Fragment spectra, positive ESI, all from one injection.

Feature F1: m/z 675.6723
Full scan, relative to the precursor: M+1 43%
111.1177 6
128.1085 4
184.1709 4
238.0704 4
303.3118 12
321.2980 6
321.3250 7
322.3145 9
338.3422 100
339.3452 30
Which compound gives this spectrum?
A weak lead: FA 22:1 amide, C22H43NO, [2M+H]+. Another ion of the same compound would help confirm this. Confidence 0.60. Observed at 200 s. CE 20.
Annotated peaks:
- 338.3422 C22H44NO+
- 321.3250 C21H41N2+
- 111.1177 C8H15+

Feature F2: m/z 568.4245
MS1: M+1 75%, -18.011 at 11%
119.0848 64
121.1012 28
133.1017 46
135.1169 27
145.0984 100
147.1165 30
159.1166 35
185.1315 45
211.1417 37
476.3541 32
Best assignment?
Tentative composition C40H55O2+. What was isolated is the M+1 isotope of that ion. Observed at 207 s. CE 20.

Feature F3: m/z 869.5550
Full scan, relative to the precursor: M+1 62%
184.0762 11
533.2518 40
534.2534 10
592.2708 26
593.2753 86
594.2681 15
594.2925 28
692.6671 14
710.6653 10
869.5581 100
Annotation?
Tentatively C=Cc1c(C)c2cc3nc(c4c5[nH]c(cc6nc(cc1[nH]2)C(C)=C6CC)c(C)c5C(O)=C4C(=O)OC)C(CCC(=O)OCC=C(C)CCC=C(C)CCCC(C)CCCC(C)C)C3C (C55H72N4O5, [M+H]+). Confidence 0.56. Observed at 347 s. CE 20.
Annotated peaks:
- 869.5581 C55H73N4O5+ (precursor)
- 594.2925 C36H40N3O5+
- 593.2753 C35H37N4O5+
- 592.2708 C35H36N4O5+•
- 533.2518 C33H33N4O3+
- 184.0762 C12H10NO+
Structure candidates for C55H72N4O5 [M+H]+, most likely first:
- C=Cc1c(C)c2cc3nc(c4c5[nH]c(cc6nc(cc1[nH]2)C(C)=C6CC)c(C)c5C(O)=C4C(=O)OC)C(CCC(=O)OCC=C(C)CCC=C(C)CCCC(C)CCCC(C)C)C3C: 0.56
- other: 0.44

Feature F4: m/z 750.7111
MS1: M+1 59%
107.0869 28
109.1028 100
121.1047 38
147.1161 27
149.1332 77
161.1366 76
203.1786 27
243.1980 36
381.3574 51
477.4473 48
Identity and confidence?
Tentative composition C51H92NO2+. Observed at 528 s. CE 20.

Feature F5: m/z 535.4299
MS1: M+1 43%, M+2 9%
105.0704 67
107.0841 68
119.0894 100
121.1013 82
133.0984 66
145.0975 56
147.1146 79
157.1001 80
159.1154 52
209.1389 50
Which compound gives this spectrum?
Tentative composition C40H55+. This scan alone may not settle the call. Much of the strong signal is not assigned to this ion. Observed at 326 s. CE 20.

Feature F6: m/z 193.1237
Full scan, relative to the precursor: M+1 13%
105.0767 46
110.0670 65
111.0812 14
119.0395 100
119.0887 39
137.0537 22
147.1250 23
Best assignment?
Low-mass fragments fit 111.0812 C7H11O+. Observed at 31 s. CE 20.

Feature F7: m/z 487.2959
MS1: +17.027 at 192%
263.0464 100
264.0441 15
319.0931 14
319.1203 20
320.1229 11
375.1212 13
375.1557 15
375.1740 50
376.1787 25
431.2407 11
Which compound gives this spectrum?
Tentatively CC(C)(C)c1cc2c(c(C(C)(C)C)c1)OP(=O)(O)Oc1c(cc(C(C)(C)C)cc1C(C)(C)C)C2 (C29H43O4P, [M+H]+). This scan alone may not settle the call. Confidence 0.53. Observed at 108 s. CE 20.
Annotated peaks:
- 376.1787 C21H29O4P+•
- 375.1740 C21H28O4P+
- 263.0464 C13H12O4P+
Structure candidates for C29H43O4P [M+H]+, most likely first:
- CC(C)(C)c1cc2c(c(C(C)(C)C)c1)OP(=O)(O)Oc1c(cc(C(C)(C)C)cc1C(C)(C)C)C2: 0.53
- other: 0.47

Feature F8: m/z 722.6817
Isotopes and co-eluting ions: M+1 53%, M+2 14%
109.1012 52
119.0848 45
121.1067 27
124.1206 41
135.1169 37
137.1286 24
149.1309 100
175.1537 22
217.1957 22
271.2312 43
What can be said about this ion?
Tentative composition C49H88NO2+. Much of the strong signal is not assigned to this ion. Observed at 498 s. CE 20.

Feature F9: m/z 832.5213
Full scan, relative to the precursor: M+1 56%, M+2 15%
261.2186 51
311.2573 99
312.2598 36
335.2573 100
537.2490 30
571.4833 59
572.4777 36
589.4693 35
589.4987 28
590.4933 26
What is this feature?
Unknown. Observed at 198 s. CE 20.

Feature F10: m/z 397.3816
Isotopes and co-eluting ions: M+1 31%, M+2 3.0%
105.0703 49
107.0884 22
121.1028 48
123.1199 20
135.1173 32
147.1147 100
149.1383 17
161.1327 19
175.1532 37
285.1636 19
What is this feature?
Tentative composition C29H49+. Much of the strong signal is not assigned to this ion. Observed at 369 s. CE 20.

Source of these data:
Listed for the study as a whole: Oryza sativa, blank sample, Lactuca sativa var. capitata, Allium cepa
MS platform: Waters Xevo G2 Q-Tof
Sample: cultivar: Steady classic; growth med: soil (Bonsol II, promix and vermiculite); organism: Lactuca sativa var. capitata
Dataset: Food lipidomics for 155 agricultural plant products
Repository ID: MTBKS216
